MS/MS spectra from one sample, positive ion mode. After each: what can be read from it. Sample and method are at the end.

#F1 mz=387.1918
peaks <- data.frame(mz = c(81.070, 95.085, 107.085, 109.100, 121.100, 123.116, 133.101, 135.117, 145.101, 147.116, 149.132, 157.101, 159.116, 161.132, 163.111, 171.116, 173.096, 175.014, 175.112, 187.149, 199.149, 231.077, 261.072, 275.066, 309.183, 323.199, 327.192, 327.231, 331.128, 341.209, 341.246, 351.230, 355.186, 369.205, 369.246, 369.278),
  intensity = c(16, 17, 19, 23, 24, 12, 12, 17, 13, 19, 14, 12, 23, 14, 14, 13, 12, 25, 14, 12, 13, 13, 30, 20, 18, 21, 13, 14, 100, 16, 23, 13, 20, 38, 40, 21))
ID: Neutral losses: C4H8 to 331.128. Small ions: 159.116 C12H15+, 147.116 C11H15+, 123.116 C9H15+, 121.100 C9H13+, 109.100 C8H13+, 107.085 C8H11+, 95.085 C7H11+, 81.070 C6H9+. No formula scored well. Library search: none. Observed at 8.5 min.

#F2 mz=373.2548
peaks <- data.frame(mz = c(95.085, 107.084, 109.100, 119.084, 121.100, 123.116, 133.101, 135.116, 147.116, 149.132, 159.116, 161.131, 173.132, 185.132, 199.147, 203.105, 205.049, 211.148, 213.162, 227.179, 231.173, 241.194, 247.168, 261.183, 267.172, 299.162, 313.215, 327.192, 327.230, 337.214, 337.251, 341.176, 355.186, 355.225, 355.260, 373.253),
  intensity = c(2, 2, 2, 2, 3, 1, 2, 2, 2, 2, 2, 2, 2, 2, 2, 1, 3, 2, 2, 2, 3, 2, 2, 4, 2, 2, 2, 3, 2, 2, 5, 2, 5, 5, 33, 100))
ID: Composition C18H38NaO6+; not identified further. This ion alone may not settle the call. Observed at 8.6 min.

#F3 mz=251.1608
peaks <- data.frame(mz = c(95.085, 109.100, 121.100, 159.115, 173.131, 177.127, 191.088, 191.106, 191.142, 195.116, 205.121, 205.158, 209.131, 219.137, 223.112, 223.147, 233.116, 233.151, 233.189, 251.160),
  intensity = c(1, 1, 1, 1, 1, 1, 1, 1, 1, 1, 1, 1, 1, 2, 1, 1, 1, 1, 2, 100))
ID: Composition C13H24NaO3+; not identified further. This ion alone may not settle the call. Observed at 8.5 min.

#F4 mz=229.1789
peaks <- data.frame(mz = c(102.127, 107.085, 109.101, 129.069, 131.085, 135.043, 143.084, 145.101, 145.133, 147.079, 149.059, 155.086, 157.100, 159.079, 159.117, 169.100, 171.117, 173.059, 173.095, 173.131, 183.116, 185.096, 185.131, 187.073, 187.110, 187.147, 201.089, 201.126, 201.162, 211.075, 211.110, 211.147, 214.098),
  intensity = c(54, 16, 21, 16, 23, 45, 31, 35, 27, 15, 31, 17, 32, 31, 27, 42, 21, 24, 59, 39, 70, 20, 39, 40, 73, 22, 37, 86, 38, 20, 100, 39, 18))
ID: Composition C13H25O3+; not identified further. This scan alone may not settle the call. Observed at 8.5 min.

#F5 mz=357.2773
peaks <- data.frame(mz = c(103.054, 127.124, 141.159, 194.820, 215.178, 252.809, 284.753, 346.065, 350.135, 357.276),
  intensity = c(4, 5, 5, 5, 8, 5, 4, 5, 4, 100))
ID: Ion formula probably C24H37O2+. Observed at 8.9 min.

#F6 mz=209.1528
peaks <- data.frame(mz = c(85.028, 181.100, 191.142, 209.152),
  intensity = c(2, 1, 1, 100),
  ion = c("C4H5O2+", NA, "C13H19O+ (loss of H2O)", "C13H21O2+ precursor"))
ID: Likely formula C13H20O2 ([M+H]+, ion C13H21O2+). Observed at 8.9 min.
Candidates for C13H20O2 [M+H]+, with the chance of each: 0.14 1-(2,6,6-trimethylcyclohex-3-en-1-yl)butane-1,3-dione, CC(=O)CC(=O)C1C(C)C=CCC1(C)C | 0.06 1-(2,6,6-trimethylcyclohex-2-en-1-yl)butane-1,3-dione, CC(=O)CC(=O)C1C(C)=CCCC1(C)C | 0.05 1-(2,4,4-trimethylcyclohex-2-en-1-yl)butane-1,3-dione, CC(=O)CC(=O)C1CCC(C)(C)C=C1C | 0.75 not listed

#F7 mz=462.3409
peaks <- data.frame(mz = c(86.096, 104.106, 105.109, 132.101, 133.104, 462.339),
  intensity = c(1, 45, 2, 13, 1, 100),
  ion = c(NA, "C5H14NO+", NA, "C6H14NO2+", NA, "C24H48NO7+ precursor"))
ID: Tentatively LDGCC 14:0, CCCCCCCCCCCCCC(=O)OCC(O)COC(OCC[N+](C)(C)C)C(=O)[O-] or a related isomer (C24H47NO7, [M+H]+). Observed at 8.7 min.
Candidates for C24H47NO7 [M+H]+, with the chance of each: 0.63 LDGCC 14:0, CCCCCCCCCCCCCC(=O)OCC(O)COC(OCC[N+](C)(C)C)C(=O)[O-] | 0.37 not listed

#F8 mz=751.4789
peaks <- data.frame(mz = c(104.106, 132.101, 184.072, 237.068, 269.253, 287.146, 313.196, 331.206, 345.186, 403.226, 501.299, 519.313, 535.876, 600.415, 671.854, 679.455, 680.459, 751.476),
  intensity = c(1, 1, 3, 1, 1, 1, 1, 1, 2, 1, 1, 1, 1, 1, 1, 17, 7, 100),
  ion = c("C5H14NO+", "C6H14NO2+", "C5H15NO4P+", NA, NA, NA, NA, NA, NA, NA, NA, NA, NA, NA, NA, "C41H64N2O4P+ (loss of C3H4O2)", NA, "C44H68N2O6P+ precursor"))
ID: Composition C44H68N2O6P+; not identified further. This scan alone may not settle the call. Observed at 9.0 min.

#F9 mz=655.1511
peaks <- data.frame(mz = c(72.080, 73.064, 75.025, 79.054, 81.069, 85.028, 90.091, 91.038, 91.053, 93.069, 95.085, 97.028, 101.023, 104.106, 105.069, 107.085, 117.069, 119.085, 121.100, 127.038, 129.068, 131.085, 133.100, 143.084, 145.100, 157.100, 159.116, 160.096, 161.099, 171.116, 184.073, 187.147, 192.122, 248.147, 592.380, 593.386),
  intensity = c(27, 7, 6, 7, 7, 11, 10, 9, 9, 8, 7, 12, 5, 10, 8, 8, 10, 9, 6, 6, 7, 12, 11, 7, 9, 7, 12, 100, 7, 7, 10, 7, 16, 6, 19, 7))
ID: Small ions: 171.116 C13H15+, 160.096 C7H14NO3+, 159.116 C12H15+, 157.100 C12H13+, 145.100 C11H13+, 143.084 C11H11+, 133.100 C10H13+, 131.085 C10H11+, 129.068 C10H9+, 127.038 C6H7O3+, 121.100 C9H13+, 119.085 C9H11+, 117.069 C9H9+, 107.085 C8H11+, 105.069 C8H9+, 104.106 C5H14NO+, 101.023 C4H5O3+, 97.028 C5H5O2+, 95.085 C7H11+, 93.069 C7H9+, 91.053 C7H7+, 91.038 C3H7O3+, 90.091 C4H12NO+, 85.028 C4H5O2+, 81.069 C6H9+, 79.054 C6H7+, 73.064 C4H9O+, 72.080 C4H10N+. No formula scored well. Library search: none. Observed at 9.0 min.

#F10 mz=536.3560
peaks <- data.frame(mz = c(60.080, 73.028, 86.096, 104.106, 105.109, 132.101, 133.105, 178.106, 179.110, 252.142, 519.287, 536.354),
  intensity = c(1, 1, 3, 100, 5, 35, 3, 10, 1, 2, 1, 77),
  ion = c(NA, NA, NA, "C5H14NO+", NA, "C6H14NO2+", NA, "C7H16NO4+", NA, NA, NA, "C30H50NO7+ precursor"))
ID: Tentatively LDGCC 20:5, CCC=CCC=CCC=CCC=CCC=CCCCC(=O)OCC(O)COC(OCC[N+](C)(C)C)C(=O)[O-] or a related isomer (C30H49NO7, [M+H]+). This scan alone may not settle the call. Observed at 8.6 min.

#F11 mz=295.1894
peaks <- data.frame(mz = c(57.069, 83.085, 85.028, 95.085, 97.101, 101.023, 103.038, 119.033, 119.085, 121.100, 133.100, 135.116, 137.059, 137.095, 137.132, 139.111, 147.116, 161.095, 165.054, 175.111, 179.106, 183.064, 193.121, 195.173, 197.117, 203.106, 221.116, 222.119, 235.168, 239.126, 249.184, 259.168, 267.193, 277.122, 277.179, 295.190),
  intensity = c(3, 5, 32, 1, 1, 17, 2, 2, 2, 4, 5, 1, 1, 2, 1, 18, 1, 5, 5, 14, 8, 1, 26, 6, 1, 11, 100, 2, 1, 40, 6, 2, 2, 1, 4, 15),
  ion = c(NA, "C6H11+", "C4H5O2+", NA, NA, "C4H5O3+", NA, NA, NA, "C9H13+", "C10H13+", NA, NA, NA, NA, "C9H15O+", NA, "C11H13O+", "C9H9O3+", "C12H15O+", "C11H15O2+", NA, "C12H17O2+", "C13H23O+", NA, NA, "C13H17O3+ (loss of C4H10O)", NA, NA, "C13H19O4+ (loss of C4H8)", "C16H25O2+ (loss of CH2O2)", NA, NA, NA, "C17H25O3+ (loss of H2O)", "C17H27O4+ precursor"))
ID: Likely formula C17H26O4 ([M+H]+, ion C17H27O4+). Observed at 8.4 min.

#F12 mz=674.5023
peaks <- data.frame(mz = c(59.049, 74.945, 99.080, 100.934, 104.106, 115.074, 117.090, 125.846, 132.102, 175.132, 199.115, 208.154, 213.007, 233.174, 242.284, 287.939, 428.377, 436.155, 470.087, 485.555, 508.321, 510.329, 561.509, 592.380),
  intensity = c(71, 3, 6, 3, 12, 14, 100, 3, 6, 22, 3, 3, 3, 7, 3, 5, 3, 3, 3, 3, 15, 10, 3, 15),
  ion = c("C3H7O+", NA, "C6H11O+", NA, NA, "C6H11O2+", "C6H13O2+", NA, NA, "C9H19O3+", NA, NA, NA, NA, NA, NA, NA, NA, NA, NA, NA, NA, NA, NA))
ID: [M+NH4]+ of C33H68O12, probably PPG (11), CC(O)COC(C)COC(C)COC(C)COC(C)COC(C)COC(C)COC(C)COC(C)COC(C)COC(C)CO. Class: Organooxygen compounds. Observed at 8.7 min.
Candidates for C33H68O12 [M+NH4]+, with the chance of each: 0.89 PPG (11), CC(O)COC(C)COC(C)COC(C)COC(C)COC(C)COC(C)COC(C)COC(C)COC(C)COC(C)CO | 0.11 not listed

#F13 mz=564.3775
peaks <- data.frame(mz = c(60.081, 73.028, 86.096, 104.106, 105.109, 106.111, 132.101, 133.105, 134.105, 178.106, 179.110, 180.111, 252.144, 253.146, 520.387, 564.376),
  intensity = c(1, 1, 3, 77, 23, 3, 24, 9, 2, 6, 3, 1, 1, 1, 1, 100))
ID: Small ions: 132.101 C6H14NO2+, 104.106 C5H14NO+. Commonly read as 104.106 (choline), though other structures fit. Tentative formulas, best first: C34H50N3O4+, score 0.18. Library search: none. Observed at 8.9 min.

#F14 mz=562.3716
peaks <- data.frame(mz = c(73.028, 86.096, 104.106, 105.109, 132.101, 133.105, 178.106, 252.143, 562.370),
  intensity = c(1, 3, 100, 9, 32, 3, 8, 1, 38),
  ion = c(NA, NA, "C5H14NO+", NA, "C6H14NO2+", NA, "C7H16NO4+", NA, "C32H52NO7+ precursor"))
ID: Tentatively LDGCC 22:6, CCC=CCC=CCC=CCC=CCC=CCC=CCCC(=O)OCC(O)COC(OCC[N+](C)(C)C)C(=O)[O-] or a related isomer (C32H51NO7, [M+H]+). Observed at 8.8 min.
Candidates for C32H51NO7 [M+H]+, with the chance of each: 0.65 LDGCC 22:6, CCC=CCC=CCC=CCC=CCC=CCC=CCCC(=O)OCC(O)COC(OCC[N+](C)(C)C)C(=O)[O-] | 0.03 CCC=CCC=CCC=CCC=CCC=CCC=CCCC(=O)OC(CO)COC(OCC[N+](C)(C)C)C(=O)[O-] (in silico) | 0.32 not listed

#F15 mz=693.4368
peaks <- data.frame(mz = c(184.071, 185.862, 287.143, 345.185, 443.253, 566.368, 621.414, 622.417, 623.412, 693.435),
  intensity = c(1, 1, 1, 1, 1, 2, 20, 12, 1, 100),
  ion = c(NA, NA, NA, "C15H30NaO7+", NA, NA, "C30H62NaO11+ (loss of C3H4O2)", NA, NA, "C33H66NaO13+ precursor"))
ID: Ion formula probably C33H66NaO13+. Observed at 8.7 min.
Candidates for C33H66O13 [M+Na]+, with the chance of each: 0.49 CC(O)COC(C)COC(C)COC(C)COC(C)COC(C)COC(C)COC(C)COC(C)COC(C)COCCC(=O)O | 0.51 not listed

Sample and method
Source given for the study: environmental samples
MS platform: LTQ Orbitrap Elite
Study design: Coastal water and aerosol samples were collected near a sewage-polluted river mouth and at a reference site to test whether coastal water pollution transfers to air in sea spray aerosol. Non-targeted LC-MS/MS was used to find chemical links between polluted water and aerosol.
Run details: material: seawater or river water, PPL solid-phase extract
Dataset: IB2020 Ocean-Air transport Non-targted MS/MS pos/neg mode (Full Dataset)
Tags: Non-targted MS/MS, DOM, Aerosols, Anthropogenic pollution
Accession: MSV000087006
